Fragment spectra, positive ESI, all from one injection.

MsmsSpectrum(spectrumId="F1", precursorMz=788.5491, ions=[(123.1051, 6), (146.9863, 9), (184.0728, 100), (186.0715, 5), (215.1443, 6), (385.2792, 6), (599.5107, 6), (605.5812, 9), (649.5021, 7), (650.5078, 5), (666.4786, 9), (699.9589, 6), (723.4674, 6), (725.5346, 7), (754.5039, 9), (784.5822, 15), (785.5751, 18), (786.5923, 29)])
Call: Tentatively the lipid PC 34:3;O2 (C42H78NO10P, [M+H]+). It comes off at 50.2 min.
Peak assignments: 754.5039: C41H73NO9P+; 650.5078: C35H73NO7P+; 215.1443: C15H19O+

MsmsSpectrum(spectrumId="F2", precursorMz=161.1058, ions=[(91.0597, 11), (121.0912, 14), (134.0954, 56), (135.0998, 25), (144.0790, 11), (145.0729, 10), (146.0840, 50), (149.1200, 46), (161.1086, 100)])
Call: Ion C10H13N2+, likely [M+H]+ of C10H12N2; structure open. It comes off at 50.9 min.

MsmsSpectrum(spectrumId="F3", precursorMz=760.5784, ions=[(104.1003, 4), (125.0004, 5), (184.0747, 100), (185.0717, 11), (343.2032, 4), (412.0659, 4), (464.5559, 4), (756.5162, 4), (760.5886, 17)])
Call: Probably PC 34:1, C42H82NO8P, as [M+H]+. This scan alone may not settle the call. It comes off at 56.9 min.
Peak assignments: 760.5886: C42H83NO8P+ precursor; 125.0004: C2H6O4P+

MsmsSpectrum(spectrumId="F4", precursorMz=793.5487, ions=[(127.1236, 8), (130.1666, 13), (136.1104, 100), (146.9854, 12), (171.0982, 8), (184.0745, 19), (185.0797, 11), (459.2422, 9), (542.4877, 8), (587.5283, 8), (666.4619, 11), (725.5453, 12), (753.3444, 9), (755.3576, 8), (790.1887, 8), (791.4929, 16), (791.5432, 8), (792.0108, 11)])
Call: Best ion formula, uncertain: C44H78N2O8P+. It comes off at 53.5 min.
Peak assignments: 666.4619: C41H65NO4P+; 185.0797: C9H13O4+; 146.9854: C4H4O4P+; 136.1104: C9H14N+; 127.1236: C7H15N2+

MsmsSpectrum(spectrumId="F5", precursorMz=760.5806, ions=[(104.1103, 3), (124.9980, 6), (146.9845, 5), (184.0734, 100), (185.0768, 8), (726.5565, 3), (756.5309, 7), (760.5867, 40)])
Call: Ion C42H83NO8P+, likely [M+H]+ of C42H82NO8P; structure open. Likely class: Glycerophospholipids. It comes off at 50.3 min.
Peak assignments: 760.5867: C42H83NO8P+ precursor; 146.9845: C4H4O4P+

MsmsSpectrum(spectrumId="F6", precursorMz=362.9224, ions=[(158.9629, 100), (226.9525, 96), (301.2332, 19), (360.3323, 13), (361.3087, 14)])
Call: Reads as inorganic or metal-containing ion. This scan alone may not settle the call. It comes off at 54.1 min.

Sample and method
Organism or sample type: Homo sapiens
Instrument: maXis
Study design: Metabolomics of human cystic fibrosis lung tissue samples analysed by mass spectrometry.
Sample: method: maXis instrument; clinical group: cystic fibrosis; material: lung tissue
Project: CysticFibrosis LungTissue
MassIVE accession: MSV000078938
